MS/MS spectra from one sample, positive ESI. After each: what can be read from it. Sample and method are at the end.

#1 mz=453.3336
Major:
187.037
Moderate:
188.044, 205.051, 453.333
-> Tentative composition C28H46NaO3+. It comes off at 641 s.
Assigned peaks: 187.037 = C9H8NaO3+; 188.044 = C9H9NaO3+•; 453.333 = C28H46NaO3+ precursor
Chance of each structure for C28H46O3 [M+Na]+: Cc1c(O)cc2c(c1C=O)OC(C)(CCCC(C)CCCC(C)CCCC(C)C)CC2: 11%; Cc1cc(O)c(C=O)c2c1OC(C)(CCCC(C)CCCC(C)CCCC(C)C)CC2: 10%; CC(=O)c1c(O)ccc2c1OC(C)(CCCC(C)CCCC(C)CCCC(C)C)CC2: 6%; CC(=O)c1cc2c(cc1O)OC(C)(CCCC(C)CCCC(C)CCCC(C)C)CC2: 4%; something else: 69%

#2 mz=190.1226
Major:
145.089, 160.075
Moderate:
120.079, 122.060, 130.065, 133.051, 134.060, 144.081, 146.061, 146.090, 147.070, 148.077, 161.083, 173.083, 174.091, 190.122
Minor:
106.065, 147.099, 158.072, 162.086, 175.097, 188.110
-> Ion C12H16NO+, likely [M+H]+ of C12H15NO; structure open. It comes off at 651 s.
Assigned peaks: 122.060 = C7H8NO+ loss of C5H8; 130.065 = C9H8N+ loss of C3H8O; 134.060 = C8H8NO+ loss of C4H8; 144.081 = C10H10N+ loss of C2H6O; 145.089 = C10H11N+•; 146.061 = C9H8NO+ loss of C3H8; 160.075 = C10H10NO+ loss of C2H6; 161.083 = C10H11NO+•; 174.091 = C11H12NO+ loss of CH4; 190.122 = C12H16NO+ precursor
Chance of each structure for C12H15NO [M+H]+: 2,2,4-trimethyl-1H-quinolin-6-ol, CC1=CC(C)(C)Nc2ccc(O)cc21: 17%; 2,2,4-trimethyl-1H-quinolin-7-ol, CC1=CC(C)(C)Nc2cc(O)ccc21: 7%; something else: 76%

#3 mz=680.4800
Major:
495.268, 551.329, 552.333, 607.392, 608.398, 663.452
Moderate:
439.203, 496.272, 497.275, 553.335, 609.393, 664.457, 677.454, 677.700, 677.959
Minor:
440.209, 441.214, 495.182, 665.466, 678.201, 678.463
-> Likely Tris(2,4-di-tert-butylphenyl)phosphate, CC(C)(C)c1ccc(OP(=O)(Oc2ccc(C(C)(C)C)cc2C(C)(C)C)Oc2ccc(C(C)(C)C)cc2C(C)(C)C)c(C(C)(C)C)c1 (C42H63O4P, [M+NH4]+). Class: Organic phosphoric acids and derivatives. It comes off at 709 s.
Assigned peaks: 439.203 = C26H32O4P+; 495.268 = C30H40O4P+ loss of C12H27N; 551.329 = C34H48O4P+ loss of C8H19N; 607.392 = C38H56O4P+ loss of C4H11N; 608.398 = C38H57O4P+•; 609.393 = C37H56NO4P+•; 663.452 = C42H64O4P+ loss of NH3
Chance of each structure for C42H63O4P [M+NH4]+: Tris(2,4-di-tert-butylphenyl)phosphate, CC(C)(C)c1ccc(OP(=O)(Oc2ccc(C(C)(C)C)cc2C(C)(C)C)Oc2ccc(C(C)(C)C)cc2C(C)(C)C)c(C(C)(C)C)c1: 80%; something else: 20%

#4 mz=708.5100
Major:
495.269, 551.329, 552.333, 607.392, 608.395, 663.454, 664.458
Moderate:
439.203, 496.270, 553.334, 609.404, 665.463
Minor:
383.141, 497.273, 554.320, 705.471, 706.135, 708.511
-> Neutral losses: C2H7N to 663.454. Formula candidates: C37H76NO7P2+ (score 0.35, explains 74%). It comes off at 706 s.

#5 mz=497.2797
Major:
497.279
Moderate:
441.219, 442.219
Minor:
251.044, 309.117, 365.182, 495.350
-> Ion C32H37N2O3+, likely [M+H]+ of C32H36N2O3; structure open. This scan alone may not settle the call. It comes off at 497 s.
Assigned peaks: 441.219 = C28H29N2O3+ loss of C4H8; 497.279 = C32H37N2O3+ precursor

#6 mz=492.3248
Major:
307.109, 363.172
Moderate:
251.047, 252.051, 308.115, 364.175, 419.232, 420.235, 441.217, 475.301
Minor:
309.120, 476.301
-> Tentative composition C28H47NO4P+. This ion alone may not settle the call. It comes off at 499 s.
Assigned peaks: 251.047 = C12H12O4P+; 307.109 = C16H20O4P+ loss of C12H27N; 363.172 = C20H28O4P+ loss of C8H19N

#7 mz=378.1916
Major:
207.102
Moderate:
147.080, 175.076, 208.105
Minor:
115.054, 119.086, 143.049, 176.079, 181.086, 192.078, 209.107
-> Ion C20H28NO6+, likely [M+NH4]+ of C20H24O6; structure open. It comes off at 340 s.
Assigned peaks: 147.080 = C10H11O+; 175.076 = C11H11O2+; 207.102 = C12H15O3+ loss of C8H13NO3
Chance of each structure for C20H24O6 [M+NH4]+: COc1cc(C2CC(C)c3cc(OC)c(O)c(OC)c32)cc(OC)c1O: 18%; COc1cc(C=CC(C)c2cc(OC)c(O)c(OC)c2)cc(OC)c1O: 9%; COc1cc(C2CCCc3cc(OC)c(O)c(OC)c32)cc(OC)c1O (in silico): 3%; something else: 70%

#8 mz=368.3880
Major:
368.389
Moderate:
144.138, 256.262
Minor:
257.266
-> Tentative composition C24H50NO+. It comes off at 618 s.

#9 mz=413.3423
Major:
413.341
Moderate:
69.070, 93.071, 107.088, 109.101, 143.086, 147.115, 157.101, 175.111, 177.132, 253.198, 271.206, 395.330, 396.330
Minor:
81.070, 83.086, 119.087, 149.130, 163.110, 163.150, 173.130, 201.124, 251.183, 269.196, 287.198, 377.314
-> Composition C28H45O2+; not identified further. This scan alone may not settle the call. It comes off at 569 s.

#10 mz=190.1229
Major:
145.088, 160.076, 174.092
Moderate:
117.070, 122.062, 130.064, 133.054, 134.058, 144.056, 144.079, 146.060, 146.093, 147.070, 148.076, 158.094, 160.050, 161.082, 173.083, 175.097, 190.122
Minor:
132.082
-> Tentative composition C12H16NO+. The call may need more than this one scan. It comes off at 588 s.
Assigned peaks: 117.070 = C9H9+ loss of C3H7NO; 145.088 = C10H11N+•; 146.060 = C9H8NO+ loss of C3H8; 148.076 = C9H10NO+ loss of C3H6; 160.076 = C10H10NO+ loss of C2H6; 174.092 = C11H12NO+ loss of CH4; 190.122 = C12H16NO+ precursor
Chance of each structure for C12H15NO [M+H]+: 2,2,4-trimethyl-1H-quinolin-6-ol, CC1=CC(C)(C)Nc2ccc(O)cc21: 23%; 2,2,4-trimethyl-1H-quinolin-7-ol, CC1=CC(C)(C)Nc2cc(O)ccc21: 5%; something else: 72%

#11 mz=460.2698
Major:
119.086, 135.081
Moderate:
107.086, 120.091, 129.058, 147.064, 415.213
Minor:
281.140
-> Formula candidates: C26H38NO6+ (score 0.85, explains 83%). Under C26H38NO6+: main product ions: 415.213 C24H31O6+, 135.081 C9H11O+, 119.086 C9H11+, 107.086 C8H11+. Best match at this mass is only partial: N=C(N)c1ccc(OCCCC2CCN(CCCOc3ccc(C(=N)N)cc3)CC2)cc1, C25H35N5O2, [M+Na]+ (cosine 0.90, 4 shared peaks). It comes off at 379 s.

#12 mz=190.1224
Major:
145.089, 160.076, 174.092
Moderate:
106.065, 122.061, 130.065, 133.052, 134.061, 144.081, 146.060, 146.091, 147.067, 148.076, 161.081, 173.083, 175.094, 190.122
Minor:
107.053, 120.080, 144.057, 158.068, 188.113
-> Ion C12H16NO+, likely [M+H]+ of C12H15NO; structure open. It comes off at 683 s.
Assigned peaks: 106.065 = C7H8N+ loss of C5H8O; 120.080 = C8H10N+ loss of C4H6O; 130.065 = C9H8N+ loss of C3H8O; 133.052 = C8H7NO+•; 134.061 = C8H8NO+ loss of C4H8; 144.081 = C10H10N+ loss of C2H6O; 145.089 = C10H11N+•; 146.060 = C9H8NO+ loss of C3H8; 148.076 = C9H10NO+ loss of C3H6; 160.076 = C10H10NO+ loss of C2H6; 174.092 = C11H12NO+ loss of CH4; 190.122 = C12H16NO+ precursor
Chance of each structure for C12H15NO [M+H]+: 2,2,4-trimethyl-1H-quinolin-6-ol, CC1=CC(C)(C)Nc2ccc(O)cc21: 17%; 2,2,4-trimethyl-1H-quinolin-7-ol, CC1=CC(C)(C)Nc2cc(O)ccc21: 7%; something else: 76%

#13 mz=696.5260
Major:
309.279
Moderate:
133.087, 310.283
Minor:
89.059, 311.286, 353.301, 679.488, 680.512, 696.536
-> [M+NH4]+ of C36H70O11; a weak lead is CCCCCCCCC=CCCCCCCCC(=O)OCCOCCOCCOCCOCCOCCOCCOCCOCCO or something close to it. Class: Fatty Acyls. It comes off at 540 s.
Assigned peaks: 309.279 = C20H37O2+
Chance of each structure for C36H70O11 [M+NH4]+: CCCCCCCCC=CCCCCCCCC(=O)OCCOCCOCCOCCOCCOCCOCCOCCOCCO: 64%; something else: 36%

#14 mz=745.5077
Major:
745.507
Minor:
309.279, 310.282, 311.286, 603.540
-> Composition C38H74NaO12+; not identified further. This ion alone may not settle the call. It comes off at 538 s.

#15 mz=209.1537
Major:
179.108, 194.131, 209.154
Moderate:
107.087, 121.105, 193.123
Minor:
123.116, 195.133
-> Composition C13H21O2+; not identified further. This scan alone may not settle the call. It comes off at 385 s.

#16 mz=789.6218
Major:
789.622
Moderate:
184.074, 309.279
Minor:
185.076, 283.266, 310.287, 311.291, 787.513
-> Likely the lipid PC 36:1 (C44H86NO8P, [M+H]+). What was isolated is the M+1 isotope of that ion. It comes off at 570 s.

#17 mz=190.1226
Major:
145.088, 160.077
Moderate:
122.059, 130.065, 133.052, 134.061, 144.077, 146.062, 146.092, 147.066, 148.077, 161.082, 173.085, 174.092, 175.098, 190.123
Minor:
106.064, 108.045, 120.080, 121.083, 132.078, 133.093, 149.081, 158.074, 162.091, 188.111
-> Tentative composition C12H16NO+. The call may need more than this one scan. It comes off at 618 s.
Assigned peaks: 120.080 = C8H10N+ loss of C4H6O; 122.059 = C7H8NO+ loss of C5H8; 130.065 = C9H8N+ loss of C3H8O; 133.052 = C8H7NO+•; 134.061 = C8H8NO+ loss of C4H8; 145.088 = C10H11N+•; 160.077 = C10H10NO+ loss of C2H6; 174.092 = C11H12NO+ loss of CH4; 190.123 = C12H16NO+ precursor
Chance of each structure for C12H15NO [M+H]+: 2,2,4-trimethyl-1H-quinolin-6-ol, CC1=CC(C)(C)Nc2ccc(O)cc21: 23%; 2,2,4-trimethyl-1H-quinolin-7-ol, CC1=CC(C)(C)Nc2cc(O)ccc21: 5%; something else: 72%

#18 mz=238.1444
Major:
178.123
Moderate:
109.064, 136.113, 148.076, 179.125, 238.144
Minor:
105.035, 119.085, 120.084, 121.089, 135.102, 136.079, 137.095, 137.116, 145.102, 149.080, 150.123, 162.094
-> Ion C13H20NO3+, likely [M+H]+ of C13H19NO3; structure open. It comes off at 324 s.
Assigned peaks: 109.064 = C7H9O+ loss of C6H11NO2; 119.085 = C9H11+ loss of C4H9NO3; 136.113 = C9H14N+ loss of C4H6O3; 148.076 = C9H10NO+ loss of C4H10O2; 178.123 = C11H16NO+ loss of C2H4O2; 238.144 = C13H20NO3+ precursor

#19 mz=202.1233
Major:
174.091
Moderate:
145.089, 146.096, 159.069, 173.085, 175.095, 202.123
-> [M+H]+ of C13H15NO; a weak lead is 6-ethoxy-2,4-dimethylquinoline, CCOc1ccc2nc(C)cc(C)c2c1 or something close to it. Class: Quinolines and derivatives. It comes off at 690 s.
Assigned peaks: 145.089 = C10H11N+•; 146.096 = C10H12N+ loss of C3H4O; 174.091 = C11H12NO+ loss of C2H4; 202.123 = C13H16NO+ precursor
Chance of each structure for C13H15NO [M+H]+: 6-ethoxy-2,4-dimethylquinoline, CCOc1ccc2nc(C)cc(C)c2c1: 39%; something else: 61%

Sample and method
Source given for the study: food metagenome
Mass spectrometer: maXis
Preparation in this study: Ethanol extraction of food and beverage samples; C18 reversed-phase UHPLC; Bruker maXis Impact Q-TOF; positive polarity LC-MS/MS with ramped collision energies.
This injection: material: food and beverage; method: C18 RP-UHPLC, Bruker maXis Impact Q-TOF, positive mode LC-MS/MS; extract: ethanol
Project: Global Foodomics dataset 3500
Keywords: food
